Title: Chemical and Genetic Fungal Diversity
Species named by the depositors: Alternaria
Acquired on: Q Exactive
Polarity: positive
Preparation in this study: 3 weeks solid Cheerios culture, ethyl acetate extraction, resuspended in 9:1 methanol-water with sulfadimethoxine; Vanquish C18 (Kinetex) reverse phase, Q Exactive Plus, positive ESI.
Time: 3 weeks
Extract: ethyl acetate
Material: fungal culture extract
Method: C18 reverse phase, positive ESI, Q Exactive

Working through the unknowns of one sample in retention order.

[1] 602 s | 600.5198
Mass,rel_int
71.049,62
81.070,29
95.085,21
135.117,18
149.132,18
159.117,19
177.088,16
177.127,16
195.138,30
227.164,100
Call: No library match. Formula candidates: C35H70NO6+, score 0.29. By mass alone: 95.085 C7H11+, 81.070 C6H9+, 71.049 C4H7O+.

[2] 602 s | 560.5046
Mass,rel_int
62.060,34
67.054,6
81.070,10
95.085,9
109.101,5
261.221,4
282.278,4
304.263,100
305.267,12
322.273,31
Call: Ion formula probably C36H66NO3+. A better scan would help confirm this. Estimated probability 0.64.

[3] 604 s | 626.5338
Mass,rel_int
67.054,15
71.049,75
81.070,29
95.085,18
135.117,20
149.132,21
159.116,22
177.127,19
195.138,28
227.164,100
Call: C37H72NO6+; most likely C37H68O6 as [M+NH4]+. No structure assigned. Estimated probability 0.72.

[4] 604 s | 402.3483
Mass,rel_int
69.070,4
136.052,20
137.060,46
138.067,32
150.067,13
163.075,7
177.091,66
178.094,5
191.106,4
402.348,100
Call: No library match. Formula candidates: C23H49NO2P+, score 0.09. By mass alone: 137.060 C8H9O2+, 69.070 C5H9+.

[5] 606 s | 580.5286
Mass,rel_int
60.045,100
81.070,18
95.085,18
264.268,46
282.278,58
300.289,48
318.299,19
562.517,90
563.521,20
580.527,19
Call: A weak lead: Cer 36:2;O3, C36H69NO4, [M+H]+. Estimated probability 0.51.

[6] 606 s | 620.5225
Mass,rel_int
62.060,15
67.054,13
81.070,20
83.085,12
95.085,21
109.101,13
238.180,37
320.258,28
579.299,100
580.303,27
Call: Ion formula probably C38H70NO5+. A better scan would help confirm this. Estimated probability 0.75.

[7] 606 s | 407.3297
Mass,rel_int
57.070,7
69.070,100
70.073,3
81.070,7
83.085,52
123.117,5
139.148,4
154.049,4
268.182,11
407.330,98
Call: Ion formula probably C29H43O+. Estimated probability 0.61.
Structure candidates, most likely first: 40% CC(=CC(C)C1CCC2=C3C=CC4=CC(=O)CCC4(C)C3CCC21C)C(C)C(C)C as [M+H]+; 5% stigmasta-4,6,8(14),22-tetraen-3-one, CCC(C=CC(C)C1CCC2=C3C=CC4=CC(=O)CCC4(C)C3CCC21C)C(C)C as [M+H]+; 4% COC1C=C2C(=CCC3(C)C2CCC3C(C)C=CC(C)C(C)C)C2(C)CCC(O)CC12O as [M+H-2H2O]+; 51% not listed

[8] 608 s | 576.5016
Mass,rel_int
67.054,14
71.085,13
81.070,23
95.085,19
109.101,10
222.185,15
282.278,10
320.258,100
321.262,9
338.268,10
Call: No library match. No confident formula. By mass alone: 95.085 C7H11+, 81.070 C6H9+, 67.054 C5H7+.

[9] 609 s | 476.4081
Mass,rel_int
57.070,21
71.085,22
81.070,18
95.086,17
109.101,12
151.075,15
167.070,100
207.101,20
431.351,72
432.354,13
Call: Ion formula probably C30H54NO3+. This spectrum alone may not be enough to confirm it. Estimated probability 0.55.

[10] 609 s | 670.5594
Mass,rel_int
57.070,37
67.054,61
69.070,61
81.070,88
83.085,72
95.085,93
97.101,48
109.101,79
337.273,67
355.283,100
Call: C39H76NO7+; most likely C39H72O7 as [M+NH4]+. No structure assigned. Estimated probability 0.98.

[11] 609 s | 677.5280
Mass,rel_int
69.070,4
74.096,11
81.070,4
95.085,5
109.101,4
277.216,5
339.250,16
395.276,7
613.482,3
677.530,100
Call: Ion formula probably C39H74NaO7+. A better scan would help confirm this. Estimated probability 0.68.

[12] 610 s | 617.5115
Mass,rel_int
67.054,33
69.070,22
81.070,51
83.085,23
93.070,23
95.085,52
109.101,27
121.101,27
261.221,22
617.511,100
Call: Peaks explained: 121.101 C9H13+, 95.085 C7H11+, 81.070 C6H9+, 67.054 C5H7+. Ion formula probably C39H69O5+. Estimated probability 0.70.

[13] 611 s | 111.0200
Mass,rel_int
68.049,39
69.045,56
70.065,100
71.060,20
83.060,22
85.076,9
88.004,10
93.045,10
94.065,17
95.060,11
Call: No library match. No confident formula.

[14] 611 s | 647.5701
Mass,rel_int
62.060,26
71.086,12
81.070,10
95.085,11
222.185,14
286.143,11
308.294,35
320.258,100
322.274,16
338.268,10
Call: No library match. Formula candidates: C40H75N2O4+, score 0.55. By mass alone: 95.085 C7H11+, 71.086 C5H11+, 62.060 C2H8NO+.

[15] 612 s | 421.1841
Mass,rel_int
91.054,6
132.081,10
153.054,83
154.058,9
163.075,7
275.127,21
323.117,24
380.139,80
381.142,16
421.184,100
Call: C22H29O8+; most likely C22H28O8 as [M+H]+. No structure assigned.

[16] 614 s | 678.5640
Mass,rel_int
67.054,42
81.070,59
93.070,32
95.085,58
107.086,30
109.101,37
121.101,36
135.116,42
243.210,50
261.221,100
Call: Peaks explained: 261.221 C18H29O+, 243.210 C18H27+, 95.085 C7H11+, 81.070 C6H9+. Ion formula probably C41H76NO6+.

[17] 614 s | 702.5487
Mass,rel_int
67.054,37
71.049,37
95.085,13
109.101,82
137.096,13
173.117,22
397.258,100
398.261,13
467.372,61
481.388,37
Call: C39H76NO9+; most likely C39H72O9 as [M+NH4]+. No structure assigned. Estimated probability 0.93.

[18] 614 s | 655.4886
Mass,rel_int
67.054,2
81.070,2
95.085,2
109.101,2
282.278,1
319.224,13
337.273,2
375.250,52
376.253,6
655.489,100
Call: Ion formula probably C39H68NaO6+.

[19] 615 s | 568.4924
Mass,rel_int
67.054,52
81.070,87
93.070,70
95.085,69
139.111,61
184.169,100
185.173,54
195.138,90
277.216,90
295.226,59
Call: Ion formula probably C34H66NO5+. This ion alone may not settle the call. Estimated probability 0.74.

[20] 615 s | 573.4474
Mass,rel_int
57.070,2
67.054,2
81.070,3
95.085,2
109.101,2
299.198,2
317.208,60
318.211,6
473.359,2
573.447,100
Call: Ion formula probably C34H62NaO5+. Estimated probability 0.76.

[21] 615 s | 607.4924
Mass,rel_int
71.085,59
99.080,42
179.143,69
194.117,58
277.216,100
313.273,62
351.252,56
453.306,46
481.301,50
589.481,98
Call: Ion formula probably C37H67O6+.

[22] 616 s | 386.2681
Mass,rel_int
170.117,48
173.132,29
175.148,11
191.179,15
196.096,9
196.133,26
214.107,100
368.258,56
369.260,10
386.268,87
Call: C24H36NO3+; most likely C24H35NO3 as [M+H]+. No structure assigned. Estimated probability 0.92.

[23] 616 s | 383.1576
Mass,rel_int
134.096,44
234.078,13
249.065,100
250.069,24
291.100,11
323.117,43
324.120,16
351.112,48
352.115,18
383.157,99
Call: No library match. No confident formula. By mass alone: 134.096 C9H12N+.

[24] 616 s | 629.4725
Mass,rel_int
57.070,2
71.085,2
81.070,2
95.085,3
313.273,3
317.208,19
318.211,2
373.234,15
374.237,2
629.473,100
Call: Ion formula probably C37H66NaO6+.

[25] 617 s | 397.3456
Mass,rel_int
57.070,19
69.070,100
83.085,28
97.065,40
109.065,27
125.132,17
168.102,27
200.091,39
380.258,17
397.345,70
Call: Ion formula probably C28H45O+. Estimated probability 0.83.
Structure candidates for C28H44O [M+H]+, most likely first: 17% 3-dehydro-4-methylzymosterol, CC(C)=CCCC(C)C1CCC2C3=C(CCC21C)C1(C)CCC(=O)C(C)C1CC3; 11% CC(C)=CCCC(C)C1CCC2C3=C(CCC21C)C1(C)CC(C)C(=O)CC1CC3; 9% CCC(C=CCC1CCC2C3CCC4=CC(=O)CCC4(C)C3CCC12C)C(C)C; 63% not listed

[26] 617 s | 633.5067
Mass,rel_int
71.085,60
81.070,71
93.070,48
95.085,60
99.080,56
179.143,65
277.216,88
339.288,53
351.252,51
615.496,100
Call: Fragment formulas: 615.496 C39H67O5+, 277.216 C18H29O2+, 179.143 C12H19O+, 81.070 C6H9+. Ion formula probably C39H69O6+.

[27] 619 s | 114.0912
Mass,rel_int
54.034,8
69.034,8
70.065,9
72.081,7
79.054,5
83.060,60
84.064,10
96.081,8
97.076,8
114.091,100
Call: Main product ions: 96.081 C6H10N+, 70.065 C4H8N+. C6H12NO+; most likely C6H11NO as [M+H]+. No structure assigned.

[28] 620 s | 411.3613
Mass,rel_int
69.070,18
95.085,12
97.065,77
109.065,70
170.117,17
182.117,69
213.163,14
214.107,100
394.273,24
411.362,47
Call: Ion formula probably C29H47O+. This ion alone may not settle the call. Estimated probability 0.71.

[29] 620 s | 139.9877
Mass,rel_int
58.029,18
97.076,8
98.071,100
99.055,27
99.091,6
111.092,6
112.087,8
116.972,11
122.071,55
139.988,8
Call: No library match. No confident formula.

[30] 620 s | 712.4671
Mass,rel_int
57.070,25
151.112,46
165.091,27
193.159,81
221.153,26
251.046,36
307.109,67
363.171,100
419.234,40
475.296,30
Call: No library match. Formula candidates: C42H67NO6P+, score 0.15. By mass alone: 165.091 C10H13O2+, 151.112 C10H15O+, 57.070 C4H9+.
